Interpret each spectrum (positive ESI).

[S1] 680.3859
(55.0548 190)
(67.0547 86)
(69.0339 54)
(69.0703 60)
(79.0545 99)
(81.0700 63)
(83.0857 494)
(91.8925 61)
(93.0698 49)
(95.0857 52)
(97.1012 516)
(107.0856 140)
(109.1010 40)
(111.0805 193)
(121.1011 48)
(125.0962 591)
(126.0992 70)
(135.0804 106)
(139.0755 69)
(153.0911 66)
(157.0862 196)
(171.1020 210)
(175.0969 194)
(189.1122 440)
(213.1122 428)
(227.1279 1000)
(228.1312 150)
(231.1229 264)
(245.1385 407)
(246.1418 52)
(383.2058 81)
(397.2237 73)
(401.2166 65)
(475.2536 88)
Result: Formula candidates: C32H58NO14+ 0.80. If right, neutral C32H54O14, [M+NH4]+. Assuming C32H58NO14+: peaks explained: 475.2536 C23H39O10+, 401.2166 C20H33O8+, 397.2237 C21H33O7+, 383.2058 C20H31O7+, 245.1385 C12H21O5+, 231.1229 C11H19O5+, 227.1279 C12H19O4+, 213.1122 C11H17O4+, 189.1122 C9H17O4+, 175.0969 C8H15O4+, 171.1020 C9H15O3+, 157.0862 C8H13O3+, 153.0911 C9H13O2+, 139.0755 C8H11O2+, 135.0804 C9H11O+, 125.0962 C8H13O+, 121.1011 C9H13+, 111.0805 C7H11O+, 109.1010 C8H13+, 107.0856 C8H11+, 97.1012 C7H13+, 95.0857 C7H11+, 93.0698 C7H9+, 83.0857 C6H11+, 81.0700 C6H9+, 79.0545 C6H7+, 69.0703 C5H9+, 69.0339 C4H5O+, 67.0547 C5H7+, 55.0548 C4H7+. Retention time: 254 s.

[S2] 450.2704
(55.0548 88) C4H7+
(67.0546 133) C5H7+
(69.0703 56) C5H9+
(81.0700 69) C6H9+
(83.0495 47) C5H7O+
(83.0856 303) C6H11+
(95.0856 83) C7H11+
(97.1013 479) C7H13+
(107.0855 101) C8H11+
(109.1013 185) C8H13+
(111.0805 93) C7H11O+
(125.0961 614) C8H13O+
(126.0997 73)
(135.0806 85) C9H11O+
(139.0754 66) C8H11O2+
(143.1068 71) C8H15O2+
(155.1069 93) C9H15O2+
(157.0858 82) C8H13O3+
(161.0964 94) C11H13O+
(171.1015 164) C9H15O3+
(173.1174 113) C9H17O3+
(174.0114 44)
(175.0963 109) C8H15O4+
(189.1123 534) C9H17O4+
(203.1281 84) C10H19O4+
(213.1120 483) C11H17O4+
(227.1281 918) C12H19O4+
(228.1315 165)
(231.1229 193) C11H19O5+
(245.1385 1000) C12H21O5+
(246.1421 97)
(259.1544 120) C13H23O5+
(260.1565 58)
(275.9923 58)
(415.2327 690) C21H35O8+ (H2O + NH3 lost)
(416.2365 57)
Result: Ion formula probably C21H40NO9+. Retention time: 254 s.

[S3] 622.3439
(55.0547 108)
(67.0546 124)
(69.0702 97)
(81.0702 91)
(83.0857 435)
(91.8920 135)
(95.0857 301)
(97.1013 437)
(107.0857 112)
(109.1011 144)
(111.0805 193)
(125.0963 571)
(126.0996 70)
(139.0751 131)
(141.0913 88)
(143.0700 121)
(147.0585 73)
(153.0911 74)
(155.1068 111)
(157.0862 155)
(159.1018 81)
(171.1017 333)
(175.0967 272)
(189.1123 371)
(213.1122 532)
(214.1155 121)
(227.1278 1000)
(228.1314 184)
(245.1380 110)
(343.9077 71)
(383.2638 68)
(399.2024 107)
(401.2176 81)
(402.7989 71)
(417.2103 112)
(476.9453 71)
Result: Fragments with one fitting formula: 171.1017 C9H15O3+, 159.1018 C8H15O3+, 157.0862 C8H13O3+, 155.1068 C9H15O2+, 143.0700 C7H11O3+, 141.0913 C8H13O2+, 125.0963 C8H13O+, 111.0805 C7H11O+, 109.1011 C8H13+, 107.0857 C8H11+, 97.1013 C7H13+, 95.0857 C7H11+, 83.0857 C6H11+, 81.0702 C6H9+, 69.0702 C5H9+, 67.0546 C5H7+, 55.0547 C4H7+. Retention time: 247 s.

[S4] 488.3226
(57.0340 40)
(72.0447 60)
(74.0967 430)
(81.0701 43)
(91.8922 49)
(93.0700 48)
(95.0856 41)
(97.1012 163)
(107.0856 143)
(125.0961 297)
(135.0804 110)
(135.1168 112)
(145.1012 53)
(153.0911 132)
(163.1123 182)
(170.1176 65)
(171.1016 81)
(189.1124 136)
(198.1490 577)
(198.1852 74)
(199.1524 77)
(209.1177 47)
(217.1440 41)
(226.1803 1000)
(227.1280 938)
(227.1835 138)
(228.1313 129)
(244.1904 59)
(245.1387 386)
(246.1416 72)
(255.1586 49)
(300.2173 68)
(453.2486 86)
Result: Formula candidates: C25H46NO8+ 0.64. Assuming C25H46NO8+: main product ions: 300.2173 C16H30NO4+, 255.1586 C14H23O4+, 245.1387 C12H21O5+, 244.1904 C13H26NO3+, 227.1280 C12H19O4+, 226.1803 C13H24NO2+, 217.1440 C11H21O4+, 209.1177 C12H17O3+, 198.1852 C12H24NO+, 198.1490 C11H20NO2+, 189.1124 C9H17O4+, 171.1016 C9H15O3+, 170.1176 C9H16NO2+, 163.1123 C11H15O+, 153.0911 C9H13O2+, 145.1012 C11H13+, 135.1168 C10H15+, 135.0804 C9H11O+, 125.0961 C8H13O+, 107.0856 C8H11+, 97.1012 C7H13+, 95.0856 C7H11+, 93.0700 C7H9+, 81.0701 C6H9+, 57.0340 C3H5O+. Retention time: 255 s.

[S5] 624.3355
(83.0857 66) C6H11+
(97.1013 159) C7H13+
(107.0855 115) C8H11+
(125.0962 207) C8H13O+
(135.0805 45) C9H11O+
(170.1176 144) C9H16NO2+
(189.1123 104) C9H17O4+
(210.1102 1000) C9H17NNaO3+
(211.0941 208) C9H16NaO4+
(211.1138 87)
(224.1259 83) C10H19NNaO3+
(227.1281 162) C12H19O4+
(436.2319 120)
(437.2116 78)
(624.3354 120) C30H51NNaO11+ precursor
Result: Ion C30H51NNaO11+, likely [M+Na]+ of C30H51NO11; structure open. Retention time: 259 s.

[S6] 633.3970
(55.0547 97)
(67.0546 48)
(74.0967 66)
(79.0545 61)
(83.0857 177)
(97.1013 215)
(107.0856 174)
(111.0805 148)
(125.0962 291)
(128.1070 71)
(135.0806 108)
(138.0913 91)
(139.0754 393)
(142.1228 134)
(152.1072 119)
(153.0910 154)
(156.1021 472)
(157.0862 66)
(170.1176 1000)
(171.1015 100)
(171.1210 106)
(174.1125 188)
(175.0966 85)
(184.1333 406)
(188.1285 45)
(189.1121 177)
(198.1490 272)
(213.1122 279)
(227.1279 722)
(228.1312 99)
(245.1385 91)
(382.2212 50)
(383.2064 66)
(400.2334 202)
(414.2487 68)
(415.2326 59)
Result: Fragments with one fitting formula: 174.1125 C8H16NO3+, 171.1015 C9H15O3+, 170.1176 C9H16NO2+, 157.0862 C8H13O3+, 156.1021 C8H14NO2+, 152.1072 C9H14NO+, 142.1228 C8H16NO+, 138.0913 C8H12NO+, 135.0806 C9H11O+, 128.1070 C7H14NO+, 125.0962 C8H13O+, 111.0805 C7H11O+, 107.0856 C8H11+, 97.1013 C7H13+, 83.0857 C6H11+, 79.0545 C6H7+, 74.0967 C4H12N+, 55.0547 C4H7+. Retention time: 251 s.

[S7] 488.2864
(67.0547 44) C5H7+
(74.0967 406)
(81.0699 46) C6H9+
(91.8917 49)
(95.0857 65) C7H11+
(97.1013 165) C7H13+
(107.0856 77) C8H11+
(109.1012 45) C8H13+
(119.0858 44) C9H11+
(121.1012 65) C9H13+
(125.0961 259) C8H13O+
(135.1169 188) C10H15+
(163.1118 241) C11H15O+
(170.1175 76) C9H16NO2+
(171.1016 140) C9H15O3+
(181.1225 63) C11H17O2+
(189.1121 314) C9H17O4+
(198.1489 280) C11H20NO2+
(209.1178 44) C12H17O3+
(226.1801 95) C13H24NO2+
(227.1279 1000) C12H19O4+
(228.1312 128)
(245.1385 567) C12H21O5+
(246.1422 91)
(283.1543 143) C15H23O5+
(453.2480 67) C24H37O8+ (H2O + NH3 lost)
Result: Ion formula probably C24H42NO9+. Retention time: 249 s.

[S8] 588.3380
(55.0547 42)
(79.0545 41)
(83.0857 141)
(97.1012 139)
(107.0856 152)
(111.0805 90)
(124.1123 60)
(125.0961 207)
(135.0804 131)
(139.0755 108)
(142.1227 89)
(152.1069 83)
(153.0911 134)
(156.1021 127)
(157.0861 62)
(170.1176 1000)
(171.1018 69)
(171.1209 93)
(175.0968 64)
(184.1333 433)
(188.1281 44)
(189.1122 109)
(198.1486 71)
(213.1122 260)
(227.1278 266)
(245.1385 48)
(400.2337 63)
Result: Formula candidates: C29H50NO11+ 0.83. Assuming C29H50NO11+: peaks explained: 400.2337 C20H34NO7+, 245.1385 C12H21O5+, 227.1278 C12H19O4+, 213.1122 C11H17O4+, 198.1486 C11H20NO2+, 189.1122 C9H17O4+, 188.1281 C9H18NO3+, 184.1333 C10H18NO2+, 175.0968 C8H15O4+, 171.1018 C9H15O3+, 170.1176 C9H16NO2+, 157.0861 C8H13O3+, 156.1021 C8H14NO2+, 153.0911 C9H13O2+, 152.1069 C9H14NO+, 139.0755 C8H11O2+, 135.0804 C9H11O+, 125.0961 C8H13O+, 111.0805 C7H11O+, 107.0856 C8H11+, 97.1012 C7H13+, 83.0857 C6H11+, 79.0545 C6H7+, 55.0547 C4H7+. Retention time: 249 s.

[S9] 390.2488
(57.0704 82) C4H9+
(71.0858 138) C5H11+
(83.0857 136) C6H11+
(97.1012 85) C7H13+
(111.0805 88) C7H11O+
(125.0961 96) C8H13O+
(129.0910 43) C7H13O2+
(149.0234 1000) C8H5O3+
(157.0861 77) C8H13O3+
(167.0339 83) C8H7O4+
(175.0965 82) C8H15O4+
(189.1125 49) C9H17O4+
(213.1117 41) C11H17O4+
(355.2119 188) C19H31O6+ (H2O + NH3 lost)
(356.2148 46)
(373.2229 45) C19H33O7+ (NH3 lost)
Result: Ion C19H36NO7+, likely [M+NH4]+ of C19H32O7; structure open. Retention time: 264 s.

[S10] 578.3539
(55.0547 345) C4H7+
(67.0546 199) C5H7+
(69.0338 82) C4H5O+
(69.0702 135) C5H9+
(79.0544 106) C6H7+
(81.0701 103) C6H9+
(83.0857 956) C6H11+
(84.0890 63)
(93.0700 116) C7H9+
(97.1013 847) C7H13+
(98.1046 68)
(107.0856 234) C8H11+
(111.0805 433) C7H11O+
(125.0962 1000) C8H13O+
(126.0993 82)
(129.0911 159) C7H13O2+
(135.0804 86) C9H11O+
(139.0755 172) C8H11O2+
(143.1067 96) C8H15O2+
(153.0911 186) C9H13O2+
(157.0861 283) C8H13O3+
(171.1016 252) C9H15O3+
(175.0966 361) C8H15O4+
(189.1121 525) C9H17O4+
(213.1122 454) C11H17O4+
(214.1156 62)
(227.1279 817) C12H19O4+
(228.1314 115)
(231.1230 119) C11H19O5+
(245.1387 304) C12H21O5+
(355.2115 247) C19H31O6+
(369.2270 100) C20H33O6+
(373.2225 331) C19H33O7+
(387.2382 183) C20H35O7+
(401.2164 128) C20H33O8+
(415.2334 74) C21H35O8+
Result: Ion formula probably C28H52NO11+. Retention time: 263 s.

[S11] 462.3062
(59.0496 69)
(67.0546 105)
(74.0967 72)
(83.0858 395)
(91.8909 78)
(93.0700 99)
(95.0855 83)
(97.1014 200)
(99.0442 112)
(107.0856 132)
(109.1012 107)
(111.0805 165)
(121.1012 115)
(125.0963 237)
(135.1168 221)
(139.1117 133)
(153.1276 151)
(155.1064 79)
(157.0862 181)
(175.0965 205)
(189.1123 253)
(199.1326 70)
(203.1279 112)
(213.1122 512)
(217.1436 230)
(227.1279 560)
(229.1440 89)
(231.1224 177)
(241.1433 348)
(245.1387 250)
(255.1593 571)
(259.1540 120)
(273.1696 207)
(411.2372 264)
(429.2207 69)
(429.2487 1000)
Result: Formula candidates: C23H44NO8+ 0.54. Assuming C23H44NO8+: fragments: 273.1696 C14H25O5+, 259.1540 C13H23O5+, 255.1593 C14H23O4+, 245.1387 C12H21O5+, 241.1433 C13H21O4+, 231.1224 C11H19O5+, 229.1440 C12H21O4+, 227.1279 C12H19O4+, 217.1436 C11H21O4+, 213.1122 C11H17O4+, 203.1279 C10H19O4+, 199.1326 C11H19O3+, 189.1123 C9H17O4+, 175.0965 C8H15O4+, 157.0862 C8H13O3+, 155.1064 C9H15O2+, 153.1276 C10H17O+, 139.1117 C9H15O+, 135.1168 C10H15+, 125.0963 C8H13O+, 121.1012 C9H13+, 111.0805 C7H11O+, 109.1012 C8H13+, 107.0856 C8H11+, 99.0442 C5H7O2+, 97.1014 C7H13+, 95.0855 C7H11+, 93.0700 C7H9+, 83.0858 C6H11+, 67.0546 C5H7+, 59.0496 C3H7O+. Retention time: 248 s.

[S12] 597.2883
(55.0548 150) C4H7+
(67.0546 95) C5H7+
(69.0702 132) C5H9+
(83.0857 497) C6H11+
(91.8907 99)
(97.0648 57) C6H9O+
(97.1013 360) C7H13+
(107.0856 100) C8H11+
(111.0806 248) C7H11O+
(125.0599 77) C7H9O2+
(125.0961 451) C8H13O+
(129.0911 59) C7H13O2+
(135.0804 50) C9H11O+
(143.0703 161) C7H11O3+
(153.0914 51) C9H13O2+
(157.0861 137) C8H13O3+
(171.1016 92) C9H15O3+
(175.0965 211) C8H15O4+
(183.0630 371) C7H12NaO4+
(189.1120 244) C9H17O4+
(197.0785 681) C8H14NaO4+
(198.0819 95)
(199.0964 138) C10H15O4+
(211.0942 1000) C9H16NaO4+
(212.0975 79)
(213.1124 479) C11H17O4+
(214.1154 50)
(227.1281 551) C12H19O4+
(228.1309 59)
(249.1097 50) C12H18NaO4+
(409.1834 572) C19H30NaO8+
(410.1868 107)
(423.1991 307) C20H32NaO8+
(424.2034 104)
(437.2122 87)
(597.2889 441) C28H46NaO12+ precursor
Result: Ion formula probably C28H46NaO12+. Retention time: 259 s.

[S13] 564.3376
(55.0548 244) C4H7+
(67.0546 125) C5H7+
(69.0703 223) C5H9+
(79.0545 106) C6H7+
(83.0857 905) C6H11+
(97.1013 641) C7H13+
(107.0856 176) C8H11+
(111.0805 458) C7H11O+
(115.0755 101) C6H11O2+
(125.0597 139) C7H9O2+
(125.0962 768) C8H13O+
(129.0911 285) C7H13O2+
(139.0754 130) C8H11O2+
(143.0704 349) C7H11O3+
(153.0910 100) C9H13O2+
(157.0861 339) C8H13O3+
(171.1015 272) C9H15O3+
(175.0966 513) C8H15O4+
(189.1122 629) C9H17O4+
(199.0966 182) C10H15O4+
(213.1122 731) C11H17O4+
(214.1157 99)
(217.1074 85) C10H17O5+
(227.1280 1000) C12H19O4+
(231.1229 255) C11H19O5+
(245.1385 573) C12H21O5+
(341.1959 264) C18H29O6+
(355.2121 255) C19H31O6+
(359.2068 303) C18H31O7+
(369.2271 189) C20H33O6+
(373.2222 294) C19H33O7+
(383.2059 86)
(387.2018 217) C19H31O8+
(387.2376 137) C20H35O7+
(401.2165 153) C20H33O8+
(415.2327 88) C21H35O8+
Result: Ion formula probably C27H50NO11+. Retention time: 253 s.

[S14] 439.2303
(64.9349 13)
(67.0546 16) C5H7+
(83.0857 19) C6H11+
(89.0598 30) C4H9O2+
(90.9768 54)
(97.1013 26) C7H13+
(109.1013 76) C8H13+
(125.0960 19) C8H13O+
(171.1014 28) C9H15O3+
(184.0734 31) C9H12O4+•
(189.1119 34) C9H17O4+
(195.0994 85) C9H16NaO3+
(198.1489 34)
(211.0941 139) C9H16NaO4+
(228.1312 21)
(229.1429 34) C12H21O4+
(237.3004 18)
(245.1382 18) C12H21O5+
(251.1256 50) C12H20NaO4+
(267.1205 108) C12H20NaO5+
(285.9919 17)
(431.1756 20)
(439.2304 1000) C21H36NaO8+ precursor
Result: Ion formula probably C21H36NaO8+. Retention time: 247 s.

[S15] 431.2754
(67.0546 41) C5H7+
(74.0967 281) C4H12N+
(79.0545 58) C6H7+
(81.0702 43) C6H9+
(83.0857 63) C6H11+
(97.1013 199) C7H13+
(107.0856 85) C8H11+
(124.1123 178) C8H14N+
(125.0962 330) C8H13O+
(152.1072 66) C9H14NO+
(170.1177 171) C9H16NO2+
(171.1017 77) C9H15O3+
(189.1121 195) C9H17O4+
(226.1440 225) C12H20NO3+
(227.1280 1000) C12H19O4+
(228.1313 119)
(245.1387 334) C12H21O5+
(396.2382 320) C21H34NO6+ (H2O + NH3 lost)
(397.2423 58)
Result: Ion C21H39N2O7+, likely [M+NH4]+ of C21H35NO7; structure open. Retention time: 252 s.

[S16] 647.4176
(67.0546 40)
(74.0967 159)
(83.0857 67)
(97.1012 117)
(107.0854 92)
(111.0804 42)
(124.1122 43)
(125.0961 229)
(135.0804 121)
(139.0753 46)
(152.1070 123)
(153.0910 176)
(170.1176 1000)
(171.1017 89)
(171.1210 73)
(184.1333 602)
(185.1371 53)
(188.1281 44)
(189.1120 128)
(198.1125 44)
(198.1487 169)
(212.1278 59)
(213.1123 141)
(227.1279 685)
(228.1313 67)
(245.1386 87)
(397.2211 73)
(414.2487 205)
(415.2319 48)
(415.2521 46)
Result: Fragments with one fitting formula: 171.1017 C9H15O3+, 170.1176 C9H16NO2+, 152.1070 C9H14NO+, 135.0804 C9H11O+, 125.0961 C8H13O+, 107.0854 C8H11+, 97.1012 C7H13+, 83.0857 C6H11+, 74.0967 C4H12N+. Retention time: 258 s.

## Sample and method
Organism or sample type: Homo sapiens
MS platform: Q Exactive
Study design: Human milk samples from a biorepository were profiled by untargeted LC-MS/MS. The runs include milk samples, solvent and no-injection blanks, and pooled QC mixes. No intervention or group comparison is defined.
Material: human milk
